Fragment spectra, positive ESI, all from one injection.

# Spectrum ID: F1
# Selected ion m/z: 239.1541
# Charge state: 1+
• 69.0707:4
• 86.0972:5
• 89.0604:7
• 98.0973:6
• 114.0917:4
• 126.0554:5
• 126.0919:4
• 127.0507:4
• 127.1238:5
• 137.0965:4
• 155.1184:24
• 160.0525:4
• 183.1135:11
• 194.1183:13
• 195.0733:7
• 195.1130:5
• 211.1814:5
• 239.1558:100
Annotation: Small ions: 98.0973 C6H12N+, 89.0604 C4H9O2+, 86.0972 C5H12N+, 69.0707 C5H9+. It comes off at 623 s.

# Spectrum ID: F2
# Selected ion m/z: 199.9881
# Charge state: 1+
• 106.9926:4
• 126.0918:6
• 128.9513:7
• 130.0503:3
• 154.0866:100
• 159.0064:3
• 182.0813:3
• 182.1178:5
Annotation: Unknown. It comes off at 622 s.

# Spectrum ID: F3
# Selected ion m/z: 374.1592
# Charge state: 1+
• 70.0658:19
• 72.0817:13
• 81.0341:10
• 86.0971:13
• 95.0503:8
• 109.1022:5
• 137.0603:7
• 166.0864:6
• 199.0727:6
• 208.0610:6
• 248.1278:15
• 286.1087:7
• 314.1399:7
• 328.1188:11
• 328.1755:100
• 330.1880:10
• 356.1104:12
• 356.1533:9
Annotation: Neutral losses: C2H6O to 328.1188. Small ions: 109.1022 C8H13+, 86.0971 C5H12N+, 81.0341 C5H5O+, 72.0817 C4H10N+, 70.0658 C4H8N+. It comes off at 622 s.

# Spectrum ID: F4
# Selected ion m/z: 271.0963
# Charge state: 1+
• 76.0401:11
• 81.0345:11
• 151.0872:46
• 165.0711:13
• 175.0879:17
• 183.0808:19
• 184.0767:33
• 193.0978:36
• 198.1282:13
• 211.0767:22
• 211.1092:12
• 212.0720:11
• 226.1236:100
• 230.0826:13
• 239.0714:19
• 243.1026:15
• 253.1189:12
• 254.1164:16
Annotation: Neutral losses: CO to 243.1026, CH4O to 239.0714, C2H4O2 to 211.0767. Small ions: 165.0711 C13H9+, 151.0872 C8H11N2O+, 81.0345 C5H5O+, 76.0401 C2H6NO2+. It comes off at 622 s.

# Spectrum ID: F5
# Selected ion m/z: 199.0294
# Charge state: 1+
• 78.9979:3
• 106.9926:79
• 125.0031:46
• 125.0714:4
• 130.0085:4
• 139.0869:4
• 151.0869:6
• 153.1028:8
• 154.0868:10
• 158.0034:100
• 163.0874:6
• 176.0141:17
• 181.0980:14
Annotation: No confident match or formula. It comes off at 624 s.

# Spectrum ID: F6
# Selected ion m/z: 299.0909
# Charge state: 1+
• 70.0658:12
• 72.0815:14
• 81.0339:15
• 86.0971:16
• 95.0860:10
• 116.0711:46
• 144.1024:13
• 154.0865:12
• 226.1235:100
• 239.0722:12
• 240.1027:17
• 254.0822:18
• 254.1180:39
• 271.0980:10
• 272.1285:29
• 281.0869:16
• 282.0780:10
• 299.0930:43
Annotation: Neutral losses: CO to 271.0980, C2H4O2 to 239.0722. Small ions: 144.1024 C7H14NO2+, 116.0711 C5H10NO2+, 95.0860 C7H11+, 86.0971 C5H12N+, 81.0339 C5H5O+, 72.0815 C4H10N+, 70.0658 C4H8N+. It comes off at 623 s.

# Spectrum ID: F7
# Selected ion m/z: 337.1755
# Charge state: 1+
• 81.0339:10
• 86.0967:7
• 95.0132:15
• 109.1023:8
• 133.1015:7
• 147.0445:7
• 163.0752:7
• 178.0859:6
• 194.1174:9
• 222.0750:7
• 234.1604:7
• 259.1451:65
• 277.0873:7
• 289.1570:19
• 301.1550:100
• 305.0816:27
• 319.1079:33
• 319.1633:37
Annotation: Ion formula probably C17H25N2O5+. Estimated probability 0.56. It comes off at 623 s.
Fragment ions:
- 81.0339 C5H5O+
- 86.0967 C5H12N+
- 95.0132 C5H3O2+
- 109.1023 C8H13+
- 133.1015 C10H13+
- 147.0445 C9H7O2+
- 163.0752 C10H11O2+
- 194.1174 C11H16NO2+
- 259.1451 C15H19N2O2+ loss of C2H6O3
- 289.1570 C16H21N2O3+ loss of CH4O2
- 301.1550 C17H21N2O3+ loss of 2 H2O

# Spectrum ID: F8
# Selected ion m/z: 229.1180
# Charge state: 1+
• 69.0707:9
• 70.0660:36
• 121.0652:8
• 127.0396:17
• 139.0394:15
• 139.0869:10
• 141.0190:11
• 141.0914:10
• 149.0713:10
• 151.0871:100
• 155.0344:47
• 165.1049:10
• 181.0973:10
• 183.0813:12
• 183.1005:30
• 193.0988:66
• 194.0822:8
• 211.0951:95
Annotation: C10H17N2O4+; most likely C10H16N2O4 as [M+H]+. No structure assigned. Class: Diazines. This scan alone may not settle the call. Estimated probability 0.92. It comes off at 622 s.
Fragment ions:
- 69.0707 C5H9+
- 70.0660 C4H8N+
- 121.0652 C8H9O+
- 127.0396 C6H7O3+
- 139.0394 C7H7O3+ loss of C3H10N2O
- 139.0869 C7H11N2O+ loss of C3H6O3
- 141.0190 C6H5O4+ loss of C4H12N2
- 141.0914 C8H13O2+ loss of C2H4N2O2
- 149.0713 C8H9N2O+ loss of C2H8O3
- 151.0871 C8H11N2O+ loss of C2H6O3
- 155.0344 C7H7O4+ loss of C3H10N2
- 181.0973 C9H13N2O2+ loss of CH4O2
- 193.0988 C10H13N2O2+ loss of 2 H2O
- 194.0822 C10H12NO3+ loss of H2O + NH3

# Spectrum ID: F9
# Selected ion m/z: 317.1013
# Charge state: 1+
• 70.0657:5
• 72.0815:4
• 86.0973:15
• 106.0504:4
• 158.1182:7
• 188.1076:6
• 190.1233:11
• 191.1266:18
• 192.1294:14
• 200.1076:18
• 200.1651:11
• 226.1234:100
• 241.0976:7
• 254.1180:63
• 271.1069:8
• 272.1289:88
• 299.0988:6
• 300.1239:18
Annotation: Small ions: 158.1182 C8H16NO2+, 86.0973 C5H12N+. It comes off at 624 s.

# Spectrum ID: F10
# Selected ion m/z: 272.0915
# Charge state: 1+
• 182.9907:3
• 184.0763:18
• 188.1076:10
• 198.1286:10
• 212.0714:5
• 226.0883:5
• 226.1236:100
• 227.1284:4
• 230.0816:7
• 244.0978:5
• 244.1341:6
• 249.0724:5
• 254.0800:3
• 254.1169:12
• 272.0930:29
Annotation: Ion formula probably C15H14NO4+. Much of the strong signal is not assigned to this ion. It comes off at 623 s.

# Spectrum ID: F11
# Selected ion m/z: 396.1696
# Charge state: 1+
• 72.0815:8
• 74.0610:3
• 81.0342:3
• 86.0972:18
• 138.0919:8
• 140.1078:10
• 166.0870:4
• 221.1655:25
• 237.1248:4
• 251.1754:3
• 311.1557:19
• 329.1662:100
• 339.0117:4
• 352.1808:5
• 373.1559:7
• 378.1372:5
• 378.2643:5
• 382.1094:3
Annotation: Small ions: 140.1078 C8H14NO+, 138.0919 C8H12NO+, 86.0972 C5H12N+, 72.0815 C4H10N+. It comes off at 623 s.

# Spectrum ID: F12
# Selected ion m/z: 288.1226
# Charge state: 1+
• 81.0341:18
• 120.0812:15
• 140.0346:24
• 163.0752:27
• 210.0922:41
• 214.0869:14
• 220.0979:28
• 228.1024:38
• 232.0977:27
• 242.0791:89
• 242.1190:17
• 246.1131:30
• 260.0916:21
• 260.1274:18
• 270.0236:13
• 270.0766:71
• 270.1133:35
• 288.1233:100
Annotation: Ion formula probably C16H18NO4+. Estimated probability 0.84. It comes off at 622 s.
Fragment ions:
- 81.0341 C5H5O+
- 120.0812 C8H10N+
- 140.0346 C6H6NO3+
- 163.0752 C10H11O2+
- 210.0922 C14H12NO+ loss of C2H6O3
- 214.0869 C13H12NO2+ loss of C3H6O2
- 220.0979 C12H14NO3+ loss of C4H4O
- 228.1024 C14H14NO2+ loss of C2H4O2
- 232.0977 C13H14NO3+ loss of C3H4O
- 242.1190 C15H16NO2+ loss of CH2O2
- 246.1131 C14H16NO3+ loss of C2H2O
- 270.1133 C16H16NO3+ loss of H2O
- 288.1233 C16H18NO4+ (precursor)

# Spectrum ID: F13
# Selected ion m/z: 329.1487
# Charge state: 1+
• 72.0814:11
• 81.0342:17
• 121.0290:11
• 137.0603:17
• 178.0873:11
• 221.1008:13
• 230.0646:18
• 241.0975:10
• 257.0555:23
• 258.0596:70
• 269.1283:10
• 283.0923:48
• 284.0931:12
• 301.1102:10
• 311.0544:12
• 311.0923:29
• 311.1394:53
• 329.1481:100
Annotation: Neutral losses: H2O to 311.1394, C2H4O2 to 269.1283. Small ions: 81.0342 C5H5O+, 72.0814 C4H10N+. It comes off at 624 s.

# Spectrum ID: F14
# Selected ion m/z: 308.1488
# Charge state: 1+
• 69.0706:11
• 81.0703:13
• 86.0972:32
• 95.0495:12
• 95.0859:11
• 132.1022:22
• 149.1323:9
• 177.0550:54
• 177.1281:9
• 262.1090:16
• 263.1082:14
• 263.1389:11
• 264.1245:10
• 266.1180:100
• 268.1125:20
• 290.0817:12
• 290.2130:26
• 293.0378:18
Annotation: C16H22NO5+; most likely C16H21NO5 as [M+H]+. No structure assigned. It comes off at 622 s.

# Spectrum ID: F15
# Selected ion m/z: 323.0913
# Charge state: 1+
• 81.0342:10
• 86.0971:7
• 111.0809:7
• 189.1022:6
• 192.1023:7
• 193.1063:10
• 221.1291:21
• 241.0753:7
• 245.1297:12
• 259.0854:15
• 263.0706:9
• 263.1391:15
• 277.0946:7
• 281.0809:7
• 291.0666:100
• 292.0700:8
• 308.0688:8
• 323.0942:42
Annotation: Ion formula probably C19H15O5+. Estimated probability 0.52. It comes off at 622 s.
Fragment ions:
- 81.0342 C5H5O+
- 263.0706 C17H11O3+ loss of C2H4O2
- 291.0666 C18H11O4+ loss of CH4O
- 323.0942 C19H15O5+ (precursor)

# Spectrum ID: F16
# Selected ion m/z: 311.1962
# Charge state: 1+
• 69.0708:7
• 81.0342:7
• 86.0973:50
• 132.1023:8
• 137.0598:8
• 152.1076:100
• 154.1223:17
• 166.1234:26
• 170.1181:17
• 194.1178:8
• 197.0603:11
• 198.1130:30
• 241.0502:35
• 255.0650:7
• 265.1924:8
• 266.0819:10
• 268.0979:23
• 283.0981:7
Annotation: Ion formula probably C16H27N2O4+. Estimated probability 0.82. It comes off at 624 s.
Fragment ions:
- 69.0708 C5H9+
- 81.0342 C5H5O+
- 86.0973 C5H12N+
- 132.1023 C6H14NO2+
- 137.0598 C8H9O2+
- 152.1076 C9H14NO+
- 166.1234 C10H16NO+
- 170.1181 C9H16NO2+
- 194.1178 C11H16NO2+
- 198.1130 C10H16NO3+
- 265.1924 C15H25N2O2+ loss of CH2O2

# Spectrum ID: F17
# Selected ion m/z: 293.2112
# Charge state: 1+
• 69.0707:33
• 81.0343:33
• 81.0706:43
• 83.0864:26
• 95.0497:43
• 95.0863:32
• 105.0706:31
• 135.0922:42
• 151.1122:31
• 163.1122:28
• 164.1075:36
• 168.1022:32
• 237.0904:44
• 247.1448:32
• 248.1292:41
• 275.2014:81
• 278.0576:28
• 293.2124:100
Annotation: Neutral losses: H2O to 275.2014. Small ions: 163.1122 C11H15O+, 151.1122 C10H15O+, 105.0706 C8H9+, 95.0863 C7H11+, 95.0497 C6H7O+, 83.0864 C6H11+, 81.0706 C6H9+, 81.0343 C5H5O+, 69.0707 C5H9+. It comes off at 624 s.

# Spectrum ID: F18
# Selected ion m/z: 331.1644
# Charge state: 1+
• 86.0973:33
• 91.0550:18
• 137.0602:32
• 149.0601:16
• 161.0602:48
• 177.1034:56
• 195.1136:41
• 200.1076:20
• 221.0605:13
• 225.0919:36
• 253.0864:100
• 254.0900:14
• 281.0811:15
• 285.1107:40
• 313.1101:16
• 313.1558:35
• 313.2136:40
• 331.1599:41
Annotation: Likely metal adduct ion. Estimated probability 0.51. It comes off at 622 s.

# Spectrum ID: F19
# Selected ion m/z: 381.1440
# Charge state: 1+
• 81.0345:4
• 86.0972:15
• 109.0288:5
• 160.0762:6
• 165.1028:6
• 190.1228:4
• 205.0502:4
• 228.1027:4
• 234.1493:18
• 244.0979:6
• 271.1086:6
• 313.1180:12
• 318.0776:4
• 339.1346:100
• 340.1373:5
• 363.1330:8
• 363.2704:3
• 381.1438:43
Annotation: Ion formula probably C21H21N2O5+. Estimated probability 0.67. It comes off at 622 s.
Fragment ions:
- 81.0345 C5H5O+
- 86.0972 C5H12N+
- 109.0288 C6H5O2+
- 160.0762 C10H10NO+
- 165.1028 C9H13N2O+
- 190.1228 C12H16NO+
- 244.0979 C14H14NO3+
- 271.1086 C15H15N2O3+
- 339.1346 C19H19N2O4+ loss of C2H2O
- 381.1438 C21H21N2O5+ (precursor)

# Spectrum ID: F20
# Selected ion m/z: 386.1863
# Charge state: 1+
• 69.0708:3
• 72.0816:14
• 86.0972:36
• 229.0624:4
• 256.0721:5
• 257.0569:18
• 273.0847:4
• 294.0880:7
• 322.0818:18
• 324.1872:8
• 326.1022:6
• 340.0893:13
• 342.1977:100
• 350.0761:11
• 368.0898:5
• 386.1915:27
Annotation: Neutral losses: CO2 to 342.1977. Small ions: 86.0972 C5H12N+, 72.0816 C4H10N+. Tentative formulas, best first: C24H24N3O2+ (43% of fragment height). It comes off at 622 s.

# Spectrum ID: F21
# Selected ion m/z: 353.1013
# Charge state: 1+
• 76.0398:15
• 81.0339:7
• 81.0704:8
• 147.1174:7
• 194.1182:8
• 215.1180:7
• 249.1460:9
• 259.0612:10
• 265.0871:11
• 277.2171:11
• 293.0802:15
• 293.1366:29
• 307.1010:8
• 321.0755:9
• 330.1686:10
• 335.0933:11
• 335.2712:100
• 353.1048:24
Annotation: Ion formula probably C20H17O6+. The call may need more than this one scan. It comes off at 624 s.

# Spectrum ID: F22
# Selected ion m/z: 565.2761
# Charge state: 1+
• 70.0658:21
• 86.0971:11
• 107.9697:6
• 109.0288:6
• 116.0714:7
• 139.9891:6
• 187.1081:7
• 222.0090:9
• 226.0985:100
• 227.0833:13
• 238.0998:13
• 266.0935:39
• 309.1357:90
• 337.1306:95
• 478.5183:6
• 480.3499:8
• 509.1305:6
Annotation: Small ions: 116.0714 C5H10NO2+, 109.0288 C6H5O2+, 86.0971 C5H12N+, 70.0658 C4H8N+. It comes off at 624 s.

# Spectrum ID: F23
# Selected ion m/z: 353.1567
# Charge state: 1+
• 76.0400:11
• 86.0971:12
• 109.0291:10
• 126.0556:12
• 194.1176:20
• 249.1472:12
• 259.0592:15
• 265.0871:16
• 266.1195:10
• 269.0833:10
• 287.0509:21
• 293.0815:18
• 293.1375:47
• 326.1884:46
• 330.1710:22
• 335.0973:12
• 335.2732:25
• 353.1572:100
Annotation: Neutral losses: C2H4O2 to 293.1375. Small ions: 126.0556 C6H8NO2+, 109.0291 C6H5O2+, 86.0971 C5H12N+, 76.0400 C2H6NO2+. It comes off at 622 s.

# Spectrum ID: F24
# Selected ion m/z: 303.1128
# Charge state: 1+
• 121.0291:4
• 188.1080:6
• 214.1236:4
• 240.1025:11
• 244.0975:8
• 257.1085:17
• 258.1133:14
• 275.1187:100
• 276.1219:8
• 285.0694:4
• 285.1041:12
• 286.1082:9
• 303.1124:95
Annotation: Ion formula probably C19H15N2O2+. Estimated probability 0.82. It comes off at 622 s.
Fragment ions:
- 257.1085 C18H13N2+ loss of CH2O2
- 275.1187 C18H15N2O+ loss of CO
- 285.1041 C19H13N2O+ loss of H2O
- 303.1124 C19H15N2O2+ (precursor)

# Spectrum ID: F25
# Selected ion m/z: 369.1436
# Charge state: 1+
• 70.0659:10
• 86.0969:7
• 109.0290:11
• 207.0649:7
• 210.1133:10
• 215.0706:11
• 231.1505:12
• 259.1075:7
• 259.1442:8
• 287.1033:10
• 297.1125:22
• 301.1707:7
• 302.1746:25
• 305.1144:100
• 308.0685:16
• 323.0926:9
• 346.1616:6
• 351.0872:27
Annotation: Small ions: 109.0290 C6H5O2+, 86.0969 C5H12N+, 70.0659 C4H8N+. Tentative formulas, best first: C20H21N2O5+ (67% of fragment height). It comes off at 624 s.

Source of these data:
Source given for the study: cereal vinegar sediment (food)
Instrument: Q Exactive HF-X
Sample metadata: extract: 80% methanol; material: cereal vinegar sediment; method: positive mode, HSS T3, Q Exactive HF-X
Data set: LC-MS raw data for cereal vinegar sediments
